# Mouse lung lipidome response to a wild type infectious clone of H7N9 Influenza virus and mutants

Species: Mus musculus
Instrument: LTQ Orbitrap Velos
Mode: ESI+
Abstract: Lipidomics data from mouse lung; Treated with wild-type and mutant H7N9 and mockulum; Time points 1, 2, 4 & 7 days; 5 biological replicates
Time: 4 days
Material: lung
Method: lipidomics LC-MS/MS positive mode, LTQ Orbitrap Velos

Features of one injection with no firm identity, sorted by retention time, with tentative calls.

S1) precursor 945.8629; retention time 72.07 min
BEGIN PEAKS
575.6896 (5)
576.5909 (7)
601.6584 (8)
602.6229 (14) <C41H80NO+>
603.6094 (20) <C41H79O2+>
604.6160 (29)
617.6617 (18) <C43H85O+>
618.6345 (36)
629.6892 (5)
630.6676 (10)
631.7274 (14)
632.6558 (28)
644.6486 (10)
645.6755 (42)
646.6718 (100)
647.6354 (11) <C43H83O3+>
648.7324 (19)
672.6976 (9)
674.8138 (5)
910.9935 (6)
927.9639 (3)
928.9646 (88)
END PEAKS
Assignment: Ion formula probably C59H113N2O6+. This ion alone may not settle the call.

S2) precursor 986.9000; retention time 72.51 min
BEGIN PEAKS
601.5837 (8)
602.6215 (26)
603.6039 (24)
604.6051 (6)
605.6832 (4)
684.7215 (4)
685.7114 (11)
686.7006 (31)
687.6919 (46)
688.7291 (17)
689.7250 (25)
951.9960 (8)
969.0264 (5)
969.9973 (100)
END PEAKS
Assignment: Composition C63H118NO6+; not identified further. The selected precursor is its M+2 isotope peak.

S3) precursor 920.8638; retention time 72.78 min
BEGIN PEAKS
549.6611 (4)
550.6121 (5)
577.6086 (20)
578.6057 (39)
592.6702 (7)
594.6804 (4)
605.6110 (38)
606.6233 (75)
607.6802 (8)
608.6354 (12) <C40H82NO2+>
619.6274 (43)
620.6379 (100) <C41H82NO2+>
621.6569 (41) <C42H85O2+>
622.6472 (89) <C41H84NO2+>
634.6646 (8)
647.6582 (26)
648.7313 (52)
649.6316 (7)
650.6956 (11)
676.7905 (6)
903.9363 (6)
904.9041 (25)
END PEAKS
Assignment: Ion formula probably C58H114NO6+. Likely class: Glycerolipids.

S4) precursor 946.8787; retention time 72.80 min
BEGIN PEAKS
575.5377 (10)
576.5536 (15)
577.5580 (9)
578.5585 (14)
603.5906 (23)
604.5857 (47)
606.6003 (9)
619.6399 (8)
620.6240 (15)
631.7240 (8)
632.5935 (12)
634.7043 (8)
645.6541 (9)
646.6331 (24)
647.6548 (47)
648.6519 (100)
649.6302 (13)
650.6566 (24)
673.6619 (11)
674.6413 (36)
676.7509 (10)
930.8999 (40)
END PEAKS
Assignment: Ion formula probably C60H116NO6+.

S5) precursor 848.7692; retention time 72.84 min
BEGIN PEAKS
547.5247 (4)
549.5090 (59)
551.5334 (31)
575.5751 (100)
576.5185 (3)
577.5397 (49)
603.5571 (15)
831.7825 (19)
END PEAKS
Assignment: Ion formula probably C53H102NO6+.

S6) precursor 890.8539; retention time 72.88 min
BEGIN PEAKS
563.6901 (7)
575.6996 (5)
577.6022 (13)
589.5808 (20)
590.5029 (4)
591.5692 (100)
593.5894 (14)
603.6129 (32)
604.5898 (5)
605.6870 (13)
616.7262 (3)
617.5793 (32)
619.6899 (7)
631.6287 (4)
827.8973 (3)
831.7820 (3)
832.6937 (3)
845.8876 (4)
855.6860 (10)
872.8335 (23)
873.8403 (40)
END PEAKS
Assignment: Ion formula probably C57H112NO5+.

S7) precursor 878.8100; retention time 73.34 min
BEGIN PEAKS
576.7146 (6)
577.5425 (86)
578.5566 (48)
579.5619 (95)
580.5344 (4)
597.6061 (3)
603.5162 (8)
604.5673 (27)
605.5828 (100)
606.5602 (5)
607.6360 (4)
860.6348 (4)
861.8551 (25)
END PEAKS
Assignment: Ion formula probably C55H106NO6+. The selected precursor is its M+2 isotope peak.

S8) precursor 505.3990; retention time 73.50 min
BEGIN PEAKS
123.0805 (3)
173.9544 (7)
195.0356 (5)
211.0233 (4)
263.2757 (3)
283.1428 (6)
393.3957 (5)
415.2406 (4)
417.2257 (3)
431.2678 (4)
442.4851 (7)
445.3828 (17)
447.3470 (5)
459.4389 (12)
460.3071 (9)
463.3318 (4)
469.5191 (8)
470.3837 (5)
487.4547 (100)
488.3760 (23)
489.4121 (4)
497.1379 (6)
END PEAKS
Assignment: Ion formula probably C30H53N2O4+. A better scan would help confirm this.

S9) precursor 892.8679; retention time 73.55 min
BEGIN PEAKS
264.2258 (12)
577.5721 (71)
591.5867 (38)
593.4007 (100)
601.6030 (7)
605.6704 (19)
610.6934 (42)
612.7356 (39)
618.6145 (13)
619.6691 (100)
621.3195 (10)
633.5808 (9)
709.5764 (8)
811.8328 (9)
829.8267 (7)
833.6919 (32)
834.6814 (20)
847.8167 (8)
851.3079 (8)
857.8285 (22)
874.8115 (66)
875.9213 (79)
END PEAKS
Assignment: Ion formula probably C57H114NO5+. A better scan would help confirm this.

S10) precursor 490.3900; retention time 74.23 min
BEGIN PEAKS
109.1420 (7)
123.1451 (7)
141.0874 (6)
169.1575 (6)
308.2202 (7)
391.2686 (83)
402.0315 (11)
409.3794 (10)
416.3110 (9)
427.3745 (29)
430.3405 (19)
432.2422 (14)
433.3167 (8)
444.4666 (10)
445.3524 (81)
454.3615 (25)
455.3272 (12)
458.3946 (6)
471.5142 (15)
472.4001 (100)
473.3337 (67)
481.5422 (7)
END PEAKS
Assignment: Ion formula probably C30H52NO4+. A better scan would help confirm this.

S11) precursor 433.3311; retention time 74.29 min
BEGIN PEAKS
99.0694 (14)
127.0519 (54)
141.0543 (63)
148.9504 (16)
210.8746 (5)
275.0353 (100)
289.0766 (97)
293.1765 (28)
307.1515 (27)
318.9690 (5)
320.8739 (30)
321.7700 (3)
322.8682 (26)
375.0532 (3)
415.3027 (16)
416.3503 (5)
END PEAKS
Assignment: Ion formula probably C27H45O4+. Much of the strong signal is not assigned to this ion.

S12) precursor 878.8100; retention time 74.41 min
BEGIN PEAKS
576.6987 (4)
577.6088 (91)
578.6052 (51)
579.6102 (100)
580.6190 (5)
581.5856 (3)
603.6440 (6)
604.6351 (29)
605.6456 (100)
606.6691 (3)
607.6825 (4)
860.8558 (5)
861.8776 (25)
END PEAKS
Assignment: Ion formula probably C55H106NO6+. The selected precursor is its M+2 isotope peak.

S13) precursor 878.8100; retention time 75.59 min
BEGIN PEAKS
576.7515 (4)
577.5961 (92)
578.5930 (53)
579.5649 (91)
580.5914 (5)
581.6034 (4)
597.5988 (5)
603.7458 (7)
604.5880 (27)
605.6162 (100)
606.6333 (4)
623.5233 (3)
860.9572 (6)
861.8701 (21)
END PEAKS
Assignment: Ion formula probably C55H106NO6+. The selected precursor is its M+2 isotope peak.

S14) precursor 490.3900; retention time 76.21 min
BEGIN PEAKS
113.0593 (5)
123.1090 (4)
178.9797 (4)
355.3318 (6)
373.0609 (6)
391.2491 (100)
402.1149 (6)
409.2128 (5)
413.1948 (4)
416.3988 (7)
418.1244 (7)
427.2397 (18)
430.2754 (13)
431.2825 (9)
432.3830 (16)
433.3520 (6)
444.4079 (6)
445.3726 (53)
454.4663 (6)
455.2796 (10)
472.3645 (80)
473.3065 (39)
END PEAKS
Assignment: Ion formula probably C30H52NO4+. A better scan would help confirm this. Much of the strong signal is not assigned to this ion.

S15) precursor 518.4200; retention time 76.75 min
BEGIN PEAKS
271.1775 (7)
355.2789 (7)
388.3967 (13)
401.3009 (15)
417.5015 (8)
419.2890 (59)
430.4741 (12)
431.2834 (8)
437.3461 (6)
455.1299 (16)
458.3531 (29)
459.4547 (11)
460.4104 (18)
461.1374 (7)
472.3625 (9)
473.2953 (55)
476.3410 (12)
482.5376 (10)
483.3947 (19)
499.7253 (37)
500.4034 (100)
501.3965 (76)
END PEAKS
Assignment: Ion formula probably C32H56NO4+.

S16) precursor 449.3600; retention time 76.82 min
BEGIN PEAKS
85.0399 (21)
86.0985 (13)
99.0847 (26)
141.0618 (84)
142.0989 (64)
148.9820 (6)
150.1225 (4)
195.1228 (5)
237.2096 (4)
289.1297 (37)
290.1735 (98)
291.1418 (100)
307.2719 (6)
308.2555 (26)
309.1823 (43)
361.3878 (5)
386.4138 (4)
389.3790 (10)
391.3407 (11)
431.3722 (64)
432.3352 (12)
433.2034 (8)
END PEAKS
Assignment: Mass differences fit NH3 to 432.3352. Low-mass fragments fit 85.0399 C3H5N2O+.

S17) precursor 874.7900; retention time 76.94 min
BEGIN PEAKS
573.5598 (3)
575.5989 (100)
577.5945 (49) <C39H77O2+>
601.5864 (80)
602.4975 (4)
603.5975 (26)
839.8892 (6)
856.9377 (6)
857.8698 (56)
END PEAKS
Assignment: Ion formula probably C55H104NO6+.

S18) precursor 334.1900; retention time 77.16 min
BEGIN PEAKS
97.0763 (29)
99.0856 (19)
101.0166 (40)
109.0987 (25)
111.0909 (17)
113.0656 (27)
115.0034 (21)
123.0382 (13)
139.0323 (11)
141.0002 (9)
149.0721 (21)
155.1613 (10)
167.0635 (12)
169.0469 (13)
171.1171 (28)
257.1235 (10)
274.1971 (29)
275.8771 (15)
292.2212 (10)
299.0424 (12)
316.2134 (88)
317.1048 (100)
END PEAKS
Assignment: Low-mass fragments fit 171.1171 C13H15+, 115.0034 C4H3O4+, 97.0763 C5H9N2+.

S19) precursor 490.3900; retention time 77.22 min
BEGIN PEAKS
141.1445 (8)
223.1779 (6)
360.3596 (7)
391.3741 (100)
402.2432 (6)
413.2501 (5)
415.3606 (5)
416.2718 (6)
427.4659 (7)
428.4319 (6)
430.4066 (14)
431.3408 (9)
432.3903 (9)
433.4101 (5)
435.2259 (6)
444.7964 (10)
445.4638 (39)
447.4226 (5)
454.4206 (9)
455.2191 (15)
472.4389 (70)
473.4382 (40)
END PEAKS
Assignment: Ion formula probably C30H52NO4+. A better scan would help confirm this. Much of the strong signal is not assigned to this ion.

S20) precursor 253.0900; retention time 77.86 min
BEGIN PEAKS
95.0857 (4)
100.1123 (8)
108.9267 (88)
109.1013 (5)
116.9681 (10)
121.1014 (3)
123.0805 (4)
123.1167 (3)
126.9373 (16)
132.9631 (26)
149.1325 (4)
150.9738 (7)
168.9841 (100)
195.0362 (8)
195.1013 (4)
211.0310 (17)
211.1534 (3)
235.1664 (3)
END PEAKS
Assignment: Low-mass fragments fit 109.1013 C8H13+.

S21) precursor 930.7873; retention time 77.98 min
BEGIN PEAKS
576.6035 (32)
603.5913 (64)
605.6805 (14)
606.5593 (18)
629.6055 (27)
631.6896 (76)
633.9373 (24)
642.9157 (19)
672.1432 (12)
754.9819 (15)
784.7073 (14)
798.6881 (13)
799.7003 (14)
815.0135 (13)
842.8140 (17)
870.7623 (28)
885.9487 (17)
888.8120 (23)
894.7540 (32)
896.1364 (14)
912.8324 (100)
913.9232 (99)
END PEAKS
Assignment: Ion formula probably C54H109NO8P+.

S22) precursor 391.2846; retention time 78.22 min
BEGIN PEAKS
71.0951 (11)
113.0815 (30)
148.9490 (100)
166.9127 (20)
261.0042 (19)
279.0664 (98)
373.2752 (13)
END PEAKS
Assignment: Mass differences fit H2O to 373.2752. Low-mass fragments fit 113.0815 C4H9N4+.
